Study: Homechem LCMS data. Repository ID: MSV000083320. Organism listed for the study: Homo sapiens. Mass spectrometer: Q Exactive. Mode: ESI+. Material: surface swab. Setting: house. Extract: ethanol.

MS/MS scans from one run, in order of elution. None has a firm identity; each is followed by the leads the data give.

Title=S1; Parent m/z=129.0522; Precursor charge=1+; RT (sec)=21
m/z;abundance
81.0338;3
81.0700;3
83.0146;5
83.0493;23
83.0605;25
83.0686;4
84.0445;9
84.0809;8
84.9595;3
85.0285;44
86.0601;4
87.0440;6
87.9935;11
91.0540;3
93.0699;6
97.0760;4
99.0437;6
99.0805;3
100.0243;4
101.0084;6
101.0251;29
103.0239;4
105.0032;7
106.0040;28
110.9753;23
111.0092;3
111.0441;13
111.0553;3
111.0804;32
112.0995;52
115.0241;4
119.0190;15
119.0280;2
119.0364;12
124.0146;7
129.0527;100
Low-mass fragments fit 87.0440 C4H7O2+, 85.0285 C4H5O2+, 84.0445 C4H6NO+, 83.0605 C4H7N2+. Possible markers: 84.0445 (glutamate or glutamine fragment).

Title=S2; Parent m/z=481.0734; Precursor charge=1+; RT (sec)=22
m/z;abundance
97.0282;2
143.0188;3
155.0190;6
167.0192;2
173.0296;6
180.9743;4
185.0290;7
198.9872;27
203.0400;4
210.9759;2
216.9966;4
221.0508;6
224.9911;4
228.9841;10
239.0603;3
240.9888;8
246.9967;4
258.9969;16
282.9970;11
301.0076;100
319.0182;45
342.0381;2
Candidate ion formulas, none certain: C20H21N2O8S2+ (97% of fragment height).

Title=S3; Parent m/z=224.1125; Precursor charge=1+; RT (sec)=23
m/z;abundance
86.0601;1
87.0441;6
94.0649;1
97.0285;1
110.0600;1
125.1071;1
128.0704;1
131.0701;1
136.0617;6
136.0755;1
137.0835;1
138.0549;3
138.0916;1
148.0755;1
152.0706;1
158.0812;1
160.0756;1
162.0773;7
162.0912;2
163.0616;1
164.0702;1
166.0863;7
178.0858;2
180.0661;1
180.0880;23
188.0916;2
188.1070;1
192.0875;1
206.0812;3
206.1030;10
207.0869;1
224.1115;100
Losses from the precursor: H2O to 206.1030, 2 H2O to 188.0916. Best ion formula, uncertain: C8H18NO6+. A better scan would help confirm this.

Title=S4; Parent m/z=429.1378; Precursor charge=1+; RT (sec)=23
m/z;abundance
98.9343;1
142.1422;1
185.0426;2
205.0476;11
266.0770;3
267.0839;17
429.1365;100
Losses from the precursor: C6H10O5 to 267.0839. [M+Na]+ of C17H26O11; a weak lead is COc1cc(C(O)C(O)CO)cc(OC)c1OC1OC(CO)C(O)C(O)C1O or something close to it.
Ranked candidates for C17H26O11 [M+Na]+: COc1cc(C(O)C(O)CO)cc(OC)c1OC1OC(CO)C(O)C(O)C1O 0.69; other 0.31

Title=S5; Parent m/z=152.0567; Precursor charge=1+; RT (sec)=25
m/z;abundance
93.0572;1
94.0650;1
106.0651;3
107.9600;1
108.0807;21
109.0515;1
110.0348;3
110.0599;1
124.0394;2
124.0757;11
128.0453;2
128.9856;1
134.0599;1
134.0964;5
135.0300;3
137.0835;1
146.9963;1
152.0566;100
Losses from the precursor: NH3 to 135.0300. Peaks explained: 135.0300 C5H3N4O+, 110.0348 C4H4N3O+. The ion is C5H6N5O+.

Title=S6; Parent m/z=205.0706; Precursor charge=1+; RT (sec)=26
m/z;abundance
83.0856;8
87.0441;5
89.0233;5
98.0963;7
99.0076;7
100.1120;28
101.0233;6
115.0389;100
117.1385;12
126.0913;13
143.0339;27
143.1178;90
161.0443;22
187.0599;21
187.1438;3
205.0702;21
Losses from the precursor: H2O to 187.0599. Peaks explained: 187.0599 C8H11O5+, 161.0443 C6H9O5+, 143.0339 C6H7O4+, 115.0389 C5H7O3+, 99.0076 C4H3O3+, 83.0856 C6H11+. Best ion formula, uncertain: C8H13O6+.

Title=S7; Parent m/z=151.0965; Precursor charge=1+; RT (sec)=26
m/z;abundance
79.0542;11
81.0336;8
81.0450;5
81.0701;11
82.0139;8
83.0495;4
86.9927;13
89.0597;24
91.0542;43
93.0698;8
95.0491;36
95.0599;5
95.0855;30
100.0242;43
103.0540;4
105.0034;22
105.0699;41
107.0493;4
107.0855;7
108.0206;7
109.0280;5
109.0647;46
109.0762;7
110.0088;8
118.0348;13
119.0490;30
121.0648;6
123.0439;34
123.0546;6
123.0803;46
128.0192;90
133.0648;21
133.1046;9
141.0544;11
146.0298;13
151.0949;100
Low-mass fragments fit 109.0762 C6H9N2+, 95.0599 C5H7N2+, 89.0597 C4H9O2+, 81.0450 C4H5N2+. Possible markers: 89.0597 (polyethylene glycol unit).

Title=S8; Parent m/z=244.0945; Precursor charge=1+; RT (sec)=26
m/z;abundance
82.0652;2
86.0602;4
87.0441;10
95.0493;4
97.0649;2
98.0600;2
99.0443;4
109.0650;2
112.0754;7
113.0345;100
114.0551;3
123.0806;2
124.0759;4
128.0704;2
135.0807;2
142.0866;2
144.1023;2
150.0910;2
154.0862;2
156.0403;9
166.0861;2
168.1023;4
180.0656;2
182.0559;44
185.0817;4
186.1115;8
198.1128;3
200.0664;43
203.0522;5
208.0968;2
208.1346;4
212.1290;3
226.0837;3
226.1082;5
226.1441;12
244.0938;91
Best ion formula, uncertain: C12H15NNaO3+. This ion alone may not settle the call.

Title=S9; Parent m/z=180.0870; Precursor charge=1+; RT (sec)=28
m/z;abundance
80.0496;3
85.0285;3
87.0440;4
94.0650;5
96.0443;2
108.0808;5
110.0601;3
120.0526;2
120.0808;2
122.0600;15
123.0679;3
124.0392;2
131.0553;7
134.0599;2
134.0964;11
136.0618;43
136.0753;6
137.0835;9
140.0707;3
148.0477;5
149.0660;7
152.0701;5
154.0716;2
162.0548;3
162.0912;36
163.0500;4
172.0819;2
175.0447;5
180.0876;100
The ion is C6H14NO5+. A better scan would help confirm this.

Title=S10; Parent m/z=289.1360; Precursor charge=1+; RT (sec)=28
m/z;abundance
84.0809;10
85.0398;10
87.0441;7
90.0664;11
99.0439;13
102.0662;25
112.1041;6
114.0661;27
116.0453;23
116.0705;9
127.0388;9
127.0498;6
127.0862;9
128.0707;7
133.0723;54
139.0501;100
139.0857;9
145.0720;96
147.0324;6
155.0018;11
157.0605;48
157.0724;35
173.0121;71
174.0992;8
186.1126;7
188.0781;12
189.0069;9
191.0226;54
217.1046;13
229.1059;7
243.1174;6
Fragments: 157.0724 C5H9N4O2+, 145.0720 C4H9N4O2+, 114.0661 C4H8N3O+. Best ion formula, uncertain: C8H17N8O4+.

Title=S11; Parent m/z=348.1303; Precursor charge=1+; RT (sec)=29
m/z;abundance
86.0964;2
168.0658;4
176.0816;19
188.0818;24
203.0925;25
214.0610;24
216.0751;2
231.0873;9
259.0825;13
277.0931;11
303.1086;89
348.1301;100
Losses from the precursor: CH3NO to 303.1086. Best ion formula, uncertain: C15H18N5O5+.

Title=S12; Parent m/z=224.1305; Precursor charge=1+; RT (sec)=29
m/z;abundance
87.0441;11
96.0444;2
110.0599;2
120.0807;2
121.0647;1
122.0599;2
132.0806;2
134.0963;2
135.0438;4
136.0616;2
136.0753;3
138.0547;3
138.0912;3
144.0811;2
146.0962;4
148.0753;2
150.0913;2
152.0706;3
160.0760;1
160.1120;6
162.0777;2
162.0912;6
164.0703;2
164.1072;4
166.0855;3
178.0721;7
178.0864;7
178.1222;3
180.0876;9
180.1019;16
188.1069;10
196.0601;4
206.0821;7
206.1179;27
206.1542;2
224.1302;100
No annotation.

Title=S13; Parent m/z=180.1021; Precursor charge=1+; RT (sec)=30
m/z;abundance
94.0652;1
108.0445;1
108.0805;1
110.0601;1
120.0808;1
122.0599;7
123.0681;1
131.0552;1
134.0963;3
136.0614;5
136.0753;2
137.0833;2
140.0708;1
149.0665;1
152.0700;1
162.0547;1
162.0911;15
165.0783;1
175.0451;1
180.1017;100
Losses from the precursor: H2O to 162.0911, CH2O2 to 134.0963. Likely formula C10H13NO2 ([M+H]+, ion C10H14NO2+).

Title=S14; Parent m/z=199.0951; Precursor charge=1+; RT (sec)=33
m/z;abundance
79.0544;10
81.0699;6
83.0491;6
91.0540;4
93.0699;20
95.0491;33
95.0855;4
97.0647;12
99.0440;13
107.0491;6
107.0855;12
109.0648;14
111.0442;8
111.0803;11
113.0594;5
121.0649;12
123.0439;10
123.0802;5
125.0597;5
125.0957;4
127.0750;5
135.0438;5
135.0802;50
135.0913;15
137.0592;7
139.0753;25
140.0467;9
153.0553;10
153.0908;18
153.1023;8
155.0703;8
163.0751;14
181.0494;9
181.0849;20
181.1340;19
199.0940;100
Losses from the precursor: H2O to 181.0849, 2 H2O to 163.0751, CH2O2 to 153.0908. Low-mass fragments fit 109.0648 C7H9O+, 99.0440 C5H7O2+, 97.0647 C6H9O+, 95.0491 C6H7O+, 93.0699 C7H9+.

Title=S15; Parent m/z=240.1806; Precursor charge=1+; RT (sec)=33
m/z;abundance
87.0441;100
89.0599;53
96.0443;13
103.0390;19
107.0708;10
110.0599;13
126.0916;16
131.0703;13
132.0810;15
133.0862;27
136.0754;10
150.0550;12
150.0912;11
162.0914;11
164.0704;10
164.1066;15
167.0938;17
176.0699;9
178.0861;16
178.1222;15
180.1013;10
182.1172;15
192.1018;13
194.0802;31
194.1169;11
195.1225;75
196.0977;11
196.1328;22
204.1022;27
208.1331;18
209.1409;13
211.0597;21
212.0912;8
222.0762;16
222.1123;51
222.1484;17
Losses from the precursor: C2H7N to 195.1225. Fragments: 195.1225 C8H19O5+, 89.0599 C4H9O2+, 87.0441 C4H7O2+. Best ion formula, uncertain: C10H26NO5+.

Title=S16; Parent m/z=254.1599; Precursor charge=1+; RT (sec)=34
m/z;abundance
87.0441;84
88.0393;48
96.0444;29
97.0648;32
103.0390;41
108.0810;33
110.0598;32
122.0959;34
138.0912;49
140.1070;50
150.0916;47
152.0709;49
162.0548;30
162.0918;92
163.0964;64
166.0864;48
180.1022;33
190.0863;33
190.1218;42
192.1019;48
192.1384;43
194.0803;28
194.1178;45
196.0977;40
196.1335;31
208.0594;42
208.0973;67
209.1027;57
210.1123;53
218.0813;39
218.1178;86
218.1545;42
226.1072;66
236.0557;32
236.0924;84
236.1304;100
Losses from the precursor: C2H7N to 209.1027, C3H9NO2 to 163.0964. Best ion formula, uncertain: C10H24NO6+. This ion alone may not settle the call.
